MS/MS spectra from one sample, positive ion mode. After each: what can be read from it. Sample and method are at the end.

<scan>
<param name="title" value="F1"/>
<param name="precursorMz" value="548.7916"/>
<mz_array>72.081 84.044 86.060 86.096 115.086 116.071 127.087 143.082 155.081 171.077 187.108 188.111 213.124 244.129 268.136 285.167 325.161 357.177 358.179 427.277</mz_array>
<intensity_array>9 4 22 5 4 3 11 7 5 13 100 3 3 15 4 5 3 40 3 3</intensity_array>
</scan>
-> By mass alone: 171.077 C7H11N2O3+, 155.081 C7H11N2O2+, 143.082 C6H11N2O2+, 127.087 C6H11N2O+, 86.096 C5H12N+, 86.060 C4H8NO+, 72.081 C4H10N+. Formula: undetermined. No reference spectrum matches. Retention 169 s.

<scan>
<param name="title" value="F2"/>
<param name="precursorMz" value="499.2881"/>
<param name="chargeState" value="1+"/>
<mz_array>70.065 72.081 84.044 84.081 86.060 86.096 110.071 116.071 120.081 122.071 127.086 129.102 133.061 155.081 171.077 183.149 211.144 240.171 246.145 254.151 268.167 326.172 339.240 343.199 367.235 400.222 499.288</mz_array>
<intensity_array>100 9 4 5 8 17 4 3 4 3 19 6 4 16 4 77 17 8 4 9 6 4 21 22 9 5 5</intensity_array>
<assignment>"C4H8N+" "C4H10N+" "" "C5H10N+" "C4H8NO+" "C5H12N+" "" "" "C8H10N+" "" "C6H11N2O+" "C6H13N2O+" "C4H9N2O3+" "C7H11N2O2+" "C7H11N2O3+" "C10H19N2O+" "C11H19N2O2+" "C12H22N3O2+" "C10H20N3O4+" "C12H20N3O3+" "" "" "" "C17H29NO6+•" "C18H31N4O4+" "" "precursor"</assignment>
</scan>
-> Likely formula C22H38N6O7 ([M+H]+, ion C22H39N6O7+). Retention 170 s.

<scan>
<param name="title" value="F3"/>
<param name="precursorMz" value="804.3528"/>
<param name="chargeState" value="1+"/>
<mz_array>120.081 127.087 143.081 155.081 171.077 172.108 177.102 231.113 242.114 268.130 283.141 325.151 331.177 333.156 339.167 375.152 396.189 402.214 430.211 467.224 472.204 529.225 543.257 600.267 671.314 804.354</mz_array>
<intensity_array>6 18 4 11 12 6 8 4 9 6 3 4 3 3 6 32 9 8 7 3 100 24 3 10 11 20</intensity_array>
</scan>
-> By mass alone: 172.108 C7H14N3O2+, 171.077 C7H11N2O3+, 155.081 C7H11N2O2+, 127.087 C6H11N2O+, 120.081 C8H10N+. Formula: undetermined. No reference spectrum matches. Retention 171 s.

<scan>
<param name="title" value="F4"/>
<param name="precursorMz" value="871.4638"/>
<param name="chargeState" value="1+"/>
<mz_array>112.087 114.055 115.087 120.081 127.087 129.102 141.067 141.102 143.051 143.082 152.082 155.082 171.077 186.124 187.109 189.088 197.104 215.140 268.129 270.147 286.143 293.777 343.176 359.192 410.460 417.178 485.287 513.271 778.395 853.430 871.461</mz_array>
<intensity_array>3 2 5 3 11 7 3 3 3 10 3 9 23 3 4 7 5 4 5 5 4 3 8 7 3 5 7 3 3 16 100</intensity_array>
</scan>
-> By mass alone: 171.077 C7H11N2O3+, 155.082 C7H11N2O2+, 143.082 C6H11N2O2+, 141.102 C7H13N2O+, 129.102 C6H13N2O+, 127.087 C6H11N2O+, 120.081 C8H10N+, 115.087 C5H11N2O+, 114.055 C5H8NO2+, 112.087 C5H10N3+. Formula: undetermined. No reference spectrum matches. Retention 171 s.

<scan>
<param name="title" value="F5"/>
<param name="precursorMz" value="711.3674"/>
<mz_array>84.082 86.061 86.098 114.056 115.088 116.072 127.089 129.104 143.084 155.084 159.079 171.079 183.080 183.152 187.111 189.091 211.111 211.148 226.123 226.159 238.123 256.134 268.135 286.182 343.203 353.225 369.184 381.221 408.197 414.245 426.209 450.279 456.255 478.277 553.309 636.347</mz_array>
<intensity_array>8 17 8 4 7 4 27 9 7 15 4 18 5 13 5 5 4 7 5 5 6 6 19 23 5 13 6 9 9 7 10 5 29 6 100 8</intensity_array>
<assignment>"" "" "" "" "" "" "" "" "" "" "" "" "C13H11O+" "" "C13H15O+" "C12H13O2+" "" "C16H19+" "C15H16NO+" "C16H20N+" "C16H16NO+" "C16H18NO2+" "" "" "" "C11H29N8O5+" "" "" "C16H30N3O9+" "" "" "" "" "" "" ""</assignment>
</scan>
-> Best ion formula, uncertain: C31H51N8O11+. A better scan would help confirm this. Retention 173 s.

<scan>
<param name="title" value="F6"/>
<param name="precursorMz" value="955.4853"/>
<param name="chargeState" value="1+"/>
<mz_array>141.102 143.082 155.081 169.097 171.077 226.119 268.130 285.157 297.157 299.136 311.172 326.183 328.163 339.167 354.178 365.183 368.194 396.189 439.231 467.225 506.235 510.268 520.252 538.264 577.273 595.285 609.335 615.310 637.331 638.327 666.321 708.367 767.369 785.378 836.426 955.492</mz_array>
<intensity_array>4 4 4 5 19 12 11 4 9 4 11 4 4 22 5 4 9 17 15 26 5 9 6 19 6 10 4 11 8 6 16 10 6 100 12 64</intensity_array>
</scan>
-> By mass alone: 171.077 C7H11N2O3+, 169.097 C8H13N2O2+. Formula: undetermined. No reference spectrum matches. Retention 174 s.

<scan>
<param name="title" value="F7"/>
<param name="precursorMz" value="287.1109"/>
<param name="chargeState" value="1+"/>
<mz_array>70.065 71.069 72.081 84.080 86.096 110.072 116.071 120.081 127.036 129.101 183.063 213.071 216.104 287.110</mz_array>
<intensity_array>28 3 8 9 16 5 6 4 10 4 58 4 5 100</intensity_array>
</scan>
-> By mass alone: 120.081 C8H10N+, 116.071 C5H10NO2+, 110.072 C5H8N3+, 86.096 C5H12N+, 84.080 C5H10N+, 72.081 C4H10N+, 70.065 C4H8N+. Often a marker: 86.096 (leucine or isoleucine immonium), 84.080 (lysine or pipecolate immonium), 70.065 (proline immonium); isomers are possible. Formula: undetermined. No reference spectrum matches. Retention 175 s.

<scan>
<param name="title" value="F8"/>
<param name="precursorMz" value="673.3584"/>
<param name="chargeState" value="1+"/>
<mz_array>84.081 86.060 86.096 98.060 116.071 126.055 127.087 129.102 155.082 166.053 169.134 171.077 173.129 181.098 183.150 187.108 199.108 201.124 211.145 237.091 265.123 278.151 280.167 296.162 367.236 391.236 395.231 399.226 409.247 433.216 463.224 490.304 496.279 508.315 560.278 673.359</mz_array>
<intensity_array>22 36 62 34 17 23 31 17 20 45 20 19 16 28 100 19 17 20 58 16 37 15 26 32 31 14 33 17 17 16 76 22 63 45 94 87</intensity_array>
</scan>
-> By mass alone: 173.129 C8H17N2O2+, 171.077 C7H11N2O3+, 169.134 C9H17N2O+, 155.082 C7H11N2O2+, 129.102 C6H13N2O+, 127.087 C6H11N2O+, 126.055 C6H8NO2+, 116.071 C5H10NO2+, 98.060 C5H8NO+, 86.096 C5H12N+, 86.060 C4H8NO+, 84.081 C5H10N+. Often a marker: 86.096 (leucine or isoleucine immonium), 84.081 (lysine or pipecolate immonium); isomers are possible. Formula: undetermined. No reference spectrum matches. Retention 176 s.

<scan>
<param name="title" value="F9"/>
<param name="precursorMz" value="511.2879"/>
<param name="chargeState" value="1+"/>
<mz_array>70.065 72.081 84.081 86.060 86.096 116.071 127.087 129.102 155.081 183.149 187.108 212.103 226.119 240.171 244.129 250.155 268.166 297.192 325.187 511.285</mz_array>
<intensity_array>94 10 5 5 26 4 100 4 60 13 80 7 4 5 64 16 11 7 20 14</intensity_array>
<assignment>"C4H8N+" "C4H10N+" "C5H10N+" "C4H8NO+" "C5H12N+" "" "C6H11N2O+" "C6H13N2O+" "C7H11N2O2+" "C10H19N2O+" "C8H15N2O3+" "C9H14N3O3+" "" "C12H22N3O2+" "C10H18N3O4+" "C13H20N3O2+" "C13H22N3O3+" "C14H25N4O3+" "C15H25N4O4+" "precursor"</assignment>
</scan>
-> Best ion formula, uncertain: C23H39N6O7+. Retention 177 s.
Candidates for C23H38N6O7 [M+H]+, with the chance of each: CC(C)CC(NC(=O)C1CCCN1C(=O)CN)C(=O)NCC(=O)N1CCCC1C(=O)NC(C)C(=O)O (in silico), p=0.10 | none of these, p=0.90

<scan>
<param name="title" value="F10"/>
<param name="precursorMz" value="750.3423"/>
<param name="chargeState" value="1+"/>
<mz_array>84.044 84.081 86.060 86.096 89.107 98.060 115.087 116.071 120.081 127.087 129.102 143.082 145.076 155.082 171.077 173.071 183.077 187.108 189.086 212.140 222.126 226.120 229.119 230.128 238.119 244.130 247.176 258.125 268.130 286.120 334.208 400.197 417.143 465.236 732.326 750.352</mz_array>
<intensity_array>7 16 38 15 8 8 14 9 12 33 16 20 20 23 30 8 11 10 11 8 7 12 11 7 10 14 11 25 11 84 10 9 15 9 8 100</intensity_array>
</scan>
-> By mass alone: 171.077 C7H11N2O3+, 155.082 C7H11N2O2+, 145.076 C9H9N2+, 143.082 C6H11N2O2+, 129.102 C6H13N2O+, 127.087 C6H11N2O+, 120.081 C8H10N+, 116.071 C5H10NO2+, 115.087 C5H11N2O+, 98.060 C5H8NO+, 89.107 C4H13N2+, 86.096 C5H12N+, 86.060 C4H8NO+, 84.081 C5H10N+, 84.044 C4H6NO+. Often a marker: 86.096 (leucine or isoleucine immonium), 84.081 (lysine or pipecolate immonium); isomers are possible. Ranked ion formulas (unconfirmed): C34H53N3NaO14+ 0.37. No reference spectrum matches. Retention 177 s.

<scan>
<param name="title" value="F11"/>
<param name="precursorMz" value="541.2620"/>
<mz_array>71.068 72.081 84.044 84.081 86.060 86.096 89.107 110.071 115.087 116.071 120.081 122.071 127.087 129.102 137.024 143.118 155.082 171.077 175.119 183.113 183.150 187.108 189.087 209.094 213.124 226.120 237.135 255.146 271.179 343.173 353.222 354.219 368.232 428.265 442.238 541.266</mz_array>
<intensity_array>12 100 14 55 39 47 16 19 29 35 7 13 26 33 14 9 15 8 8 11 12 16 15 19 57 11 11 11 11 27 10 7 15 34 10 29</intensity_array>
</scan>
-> By mass alone: 171.077 C7H11N2O3+, 155.082 C7H11N2O2+, 143.118 C7H15N2O+, 129.102 C6H13N2O+, 127.087 C6H11N2O+, 122.071 C6H8N3+, 120.081 C8H10N+, 116.071 C5H10NO2+, 115.087 C5H11N2O+, 110.071 C5H8N3+, 89.107 C4H13N2+, 86.096 C5H12N+, 86.060 C4H8NO+, 84.081 C5H10N+, 84.044 C4H6NO+, 72.081 C4H10N+. Often a marker: 110.071 (histidine immonium), 86.096 (leucine or isoleucine immonium), 84.081 (lysine or pipecolate immonium); isomers are possible. Formula: undetermined. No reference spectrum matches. Retention 178 s.

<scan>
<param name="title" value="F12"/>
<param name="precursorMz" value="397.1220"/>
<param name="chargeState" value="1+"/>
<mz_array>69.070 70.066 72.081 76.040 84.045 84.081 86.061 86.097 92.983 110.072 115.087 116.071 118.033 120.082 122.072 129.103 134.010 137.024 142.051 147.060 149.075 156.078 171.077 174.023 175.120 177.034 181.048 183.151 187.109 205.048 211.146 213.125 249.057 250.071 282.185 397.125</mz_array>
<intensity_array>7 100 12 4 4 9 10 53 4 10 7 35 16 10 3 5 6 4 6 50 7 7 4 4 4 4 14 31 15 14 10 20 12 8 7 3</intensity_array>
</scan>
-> By mass alone: 86.097 C5H12N+, 84.081 C5H10N+, 72.081 C4H10N+, 70.066 C4H8N+, 69.070 C5H9+. Often a marker: 86.097 (leucine or isoleucine immonium), 70.066 (proline immonium); isomers are possible. Formula: undetermined. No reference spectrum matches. Retention 178 s.

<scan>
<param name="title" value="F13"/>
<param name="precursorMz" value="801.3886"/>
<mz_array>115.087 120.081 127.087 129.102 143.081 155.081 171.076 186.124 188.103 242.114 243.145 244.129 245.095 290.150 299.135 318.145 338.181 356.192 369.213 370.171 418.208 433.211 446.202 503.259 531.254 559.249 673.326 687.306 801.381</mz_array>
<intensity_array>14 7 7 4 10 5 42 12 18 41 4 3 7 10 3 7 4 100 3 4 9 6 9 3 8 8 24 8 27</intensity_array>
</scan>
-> By mass alone: 171.076 C7H11N2O3+, 155.081 C7H11N2O2+, 143.081 C6H11N2O2+, 127.087 C6H11N2O+, 120.081 C8H10N+, 115.087 C5H11N2O+. Formula: undetermined. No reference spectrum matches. Retention 179 s.

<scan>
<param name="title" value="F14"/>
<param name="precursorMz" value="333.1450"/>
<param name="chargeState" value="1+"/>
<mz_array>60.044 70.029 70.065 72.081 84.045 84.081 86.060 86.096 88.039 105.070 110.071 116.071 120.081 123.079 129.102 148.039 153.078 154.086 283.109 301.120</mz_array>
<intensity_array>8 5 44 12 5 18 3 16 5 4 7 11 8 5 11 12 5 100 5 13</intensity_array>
<assignment>"C2H6NO+" "C3H4NO+" "C4H8N+" "C4H10N+" "C4H6NO+" "C5H10N+" "" "C5H12N+" "C3H6NO2+" "" "" "C5H10NO2+" "C8H10N+" "" "C6H13N2O+" "C8H6NO2+" "" "C8H12NO2+" "" ""</assignment>
</scan>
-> Likely formula C17H20N2O5 ([M+H]+, ion C17H21N2O5+). Retention 180 s.

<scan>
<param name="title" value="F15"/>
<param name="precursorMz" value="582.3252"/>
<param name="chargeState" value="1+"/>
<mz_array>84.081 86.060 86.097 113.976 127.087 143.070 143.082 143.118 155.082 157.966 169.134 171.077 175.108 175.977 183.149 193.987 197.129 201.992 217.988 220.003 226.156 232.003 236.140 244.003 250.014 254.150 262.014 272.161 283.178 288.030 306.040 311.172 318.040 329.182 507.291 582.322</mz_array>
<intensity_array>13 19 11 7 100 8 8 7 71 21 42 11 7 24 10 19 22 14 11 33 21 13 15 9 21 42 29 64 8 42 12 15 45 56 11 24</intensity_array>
<assignment>"C5H10N+" "C4H8NO+" "C5H12N+" "" "C6H11N2O+" "C7H11O3+" "C6H11N2O2+" "C7H15N2O+" "C7H11N2O2+" "" "C9H17N2O+" "C7H11N2O3+" "C7H15N2O3+" "" "C10H19N2O+" "" "C10H17N2O2+" "" "" "" "C11H20N3O2+" "" "C12H18N3O2+" "" "" "C12H20N3O3+" "" "" "" "" "" "C14H23N4O4+" "" "C14H25N4O5+" "C24H39N6O6+" "precursor"</assignment>
</scan>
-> Likely formula C26H43N7O8 ([M+H]+, ion C26H44N7O8+). A better scan would help confirm this. Retention 181 s.

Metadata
Organism or sample type: Burkholderia
MS platform: Orbitrap ID-X
Preparation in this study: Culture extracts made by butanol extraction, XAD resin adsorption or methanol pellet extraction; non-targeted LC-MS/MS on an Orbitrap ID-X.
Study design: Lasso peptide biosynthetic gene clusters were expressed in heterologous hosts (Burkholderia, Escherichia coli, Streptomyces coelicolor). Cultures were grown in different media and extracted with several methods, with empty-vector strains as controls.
Extract: XAD resin
Method: Orbitrap ID-X LC-MS/MS
Medium: M9
Dataset: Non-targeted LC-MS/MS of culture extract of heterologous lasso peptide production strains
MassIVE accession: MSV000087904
